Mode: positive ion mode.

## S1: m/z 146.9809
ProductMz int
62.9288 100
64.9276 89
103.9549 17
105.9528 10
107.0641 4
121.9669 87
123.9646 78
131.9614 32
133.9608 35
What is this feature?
Likely inorganic or metal-containing ion. RT 11.2 min.

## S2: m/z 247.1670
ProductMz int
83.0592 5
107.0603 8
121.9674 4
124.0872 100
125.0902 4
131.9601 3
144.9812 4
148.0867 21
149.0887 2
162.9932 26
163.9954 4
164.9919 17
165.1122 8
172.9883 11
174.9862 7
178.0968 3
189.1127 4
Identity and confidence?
Tentative composition C12H19N6+. Another ion of the same compound would help confirm this. RT 12.1 min.
Peaks: 83.0592: C4H7N2+; 107.0603: C6H7N2+; 124.0872: C6H10N3+; 148.0867: C8H10N3+

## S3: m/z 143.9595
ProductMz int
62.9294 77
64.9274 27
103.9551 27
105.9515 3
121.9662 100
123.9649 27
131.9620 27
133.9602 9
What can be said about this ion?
Likely inorganic or metal-containing ion. RT 11.6 min.

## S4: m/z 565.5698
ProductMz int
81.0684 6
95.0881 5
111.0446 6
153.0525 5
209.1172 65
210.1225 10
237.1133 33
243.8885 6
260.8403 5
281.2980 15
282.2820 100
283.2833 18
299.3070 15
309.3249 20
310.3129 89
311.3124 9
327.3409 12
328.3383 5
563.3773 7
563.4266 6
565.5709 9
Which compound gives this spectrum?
[M+H]+ of C36H72N2O2; probably N-[2-(hexadecanoylamino)ethyl]octadecanamide, CCCCCCCCCCCCCCCCCC(=O)NCCNC(=O)CCCCCCCCCCCCCCC or a near isomer. Class: Fatty Acyls. RT 10.9 min.
Peaks: 111.0446: C6H7O2+; 281.2980: C18H37N2+; 282.2820: C18H36NO+; 299.3070: C18H39N2O+; 309.3249: C20H41N2+; 310.3129: C20H40NO+; 327.3409: C20H43N2O+; 565.5709: precursor
Candidates for C36H72N2O2 [M+H]+, with the chance of each: N-[2-(hexadecanoylamino)ethyl]octadecanamide, CCCCCCCCCCCCCCCCCC(=O)NCCNC(=O)CCCCCCCCCCCCCCC (0.79); not listed (0.21)

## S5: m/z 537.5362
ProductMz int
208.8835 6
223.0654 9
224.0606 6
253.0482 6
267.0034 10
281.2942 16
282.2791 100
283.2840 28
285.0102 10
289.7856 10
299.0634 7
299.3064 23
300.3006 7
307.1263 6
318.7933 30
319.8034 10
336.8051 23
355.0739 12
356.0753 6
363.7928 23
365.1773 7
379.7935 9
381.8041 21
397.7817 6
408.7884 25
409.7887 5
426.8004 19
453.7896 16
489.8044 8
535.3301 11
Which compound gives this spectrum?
[M+H]+ of C34H68N2O2; probably N-[2-(hexadecanoylamino)ethyl]hexadecanamide, CCCCCCCCCCCCCCCC(=O)NCCNC(=O)CCCCCCCCCCCCCCC or a near isomer. Some main peaks are unassigned, so the spectrum may be mixed. RT 11.0 min.

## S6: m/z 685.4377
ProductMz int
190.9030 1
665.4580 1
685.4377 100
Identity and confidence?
Tentative composition C42H63NaO4P+. Another ion of the same compound would help confirm this. RT 11.2 min.

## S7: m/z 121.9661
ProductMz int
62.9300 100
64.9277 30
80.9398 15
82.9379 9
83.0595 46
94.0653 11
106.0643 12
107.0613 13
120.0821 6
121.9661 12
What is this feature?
Likely inorganic or metal-containing ion. RT 12.1 min.

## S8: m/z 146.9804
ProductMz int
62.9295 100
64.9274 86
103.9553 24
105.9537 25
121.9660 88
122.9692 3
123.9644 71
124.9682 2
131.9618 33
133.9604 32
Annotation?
Likely inorganic or metal-containing ion. RT 12.2 min.

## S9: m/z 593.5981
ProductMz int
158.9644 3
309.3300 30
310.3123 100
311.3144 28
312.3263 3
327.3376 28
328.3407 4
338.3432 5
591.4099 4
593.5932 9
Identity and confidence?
[M+H]+ of C38H76N2O2; probably CCCCCCCCCCCCCCCCCC(=O)NCCNC(=O)CCCCCCCCCCCCCCCCC or a near isomer. Class: Fatty Acyls. RT 11.8 min.
Peaks: 309.3300: C20H41N2+; 310.3123: C20H40NO+; 327.3376: C20H43N2O+; 338.3432: C22H44NO+
Candidates for C38H76N2O2 [M+H]+, with the chance of each: CCCCCCCCCCCCCCCCCC(=O)NCCNC(=O)CCCCCCCCCCCCCCCCC (0.75); not listed (0.25)

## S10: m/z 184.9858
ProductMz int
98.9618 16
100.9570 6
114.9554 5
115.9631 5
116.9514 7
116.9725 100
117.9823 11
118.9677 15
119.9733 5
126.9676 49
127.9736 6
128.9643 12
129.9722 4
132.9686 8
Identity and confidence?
Likely inorganic or metal-containing ion. RT 11.0 min.

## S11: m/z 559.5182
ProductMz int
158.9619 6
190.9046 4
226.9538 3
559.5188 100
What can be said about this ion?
Likely inorganic or metal-containing ion. This scan alone may not settle the call. RT 11.9 min.

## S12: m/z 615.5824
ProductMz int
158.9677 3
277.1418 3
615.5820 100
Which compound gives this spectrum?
Likely inorganic or metal-containing ion. This scan alone may not settle the call. RT 11.7 min.

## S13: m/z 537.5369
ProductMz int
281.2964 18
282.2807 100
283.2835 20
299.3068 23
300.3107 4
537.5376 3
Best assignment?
[M+H]+ of C34H68N2O2; a weak lead is N-[2-(hexadecanoylamino)ethyl]hexadecanamide, CCCCCCCCCCCCCCCC(=O)NCCNC(=O)CCCCCCCCCCCCCCC or something close to it. Class: Fatty Acyls. RT 11.4 min.
Peaks: 281.2964: C18H37N2+; 282.2807: C18H36NO+; 299.3068: C18H39N2O+; 537.5376: precursor
Candidates for C34H68N2O2 [M+H]+, with the chance of each: N-[2-(hexadecanoylamino)ethyl]hexadecanamide, CCCCCCCCCCCCCCCC(=O)NCCNC(=O)CCCCCCCCCCCCCCC (0.68); not listed (0.32)

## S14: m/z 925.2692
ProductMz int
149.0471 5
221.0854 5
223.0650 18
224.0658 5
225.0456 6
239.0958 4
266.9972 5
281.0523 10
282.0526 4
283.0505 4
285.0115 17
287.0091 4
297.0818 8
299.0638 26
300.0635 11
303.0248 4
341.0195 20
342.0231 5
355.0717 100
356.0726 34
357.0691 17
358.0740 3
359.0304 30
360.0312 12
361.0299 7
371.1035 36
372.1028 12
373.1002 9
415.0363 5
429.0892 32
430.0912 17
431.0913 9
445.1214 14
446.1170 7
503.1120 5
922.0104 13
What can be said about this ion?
Likely siloxane background ion. RT 10.8 min.

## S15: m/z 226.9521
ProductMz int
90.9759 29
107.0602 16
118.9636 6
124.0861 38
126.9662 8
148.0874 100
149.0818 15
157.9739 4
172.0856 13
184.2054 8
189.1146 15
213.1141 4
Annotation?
Likely inorganic or metal-containing ion. This scan alone may not settle the call. RT 12.2 min.

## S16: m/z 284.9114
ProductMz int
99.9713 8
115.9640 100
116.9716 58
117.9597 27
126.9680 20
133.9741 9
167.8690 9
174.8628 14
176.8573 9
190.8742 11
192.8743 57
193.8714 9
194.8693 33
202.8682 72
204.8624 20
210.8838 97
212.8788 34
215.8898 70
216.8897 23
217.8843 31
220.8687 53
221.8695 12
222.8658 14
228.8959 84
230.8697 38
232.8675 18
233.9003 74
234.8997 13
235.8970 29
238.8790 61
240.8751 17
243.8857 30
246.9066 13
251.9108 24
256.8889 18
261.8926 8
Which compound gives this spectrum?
Likely inorganic or metal-containing ion. RT 11.2 min.

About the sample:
Organism or sample type: Acinonyx jubatus
Instrument: maXis
Preparation in this study: Fecal samples dried, extracted with cold 50% methanol, homogenized and centrifuged. UHPLC with a Kinetex C18 column, water/acetonitrile with 0.1% formic acid gradient, Bruker maXis Q-TOF, positive mode data-dependent MS/MS.
Method: C18 UHPLC, maXis Q-TOF, positive mode
Treatment: diet transition phase 3
Extract: 50% methanol
Material: feces
Study: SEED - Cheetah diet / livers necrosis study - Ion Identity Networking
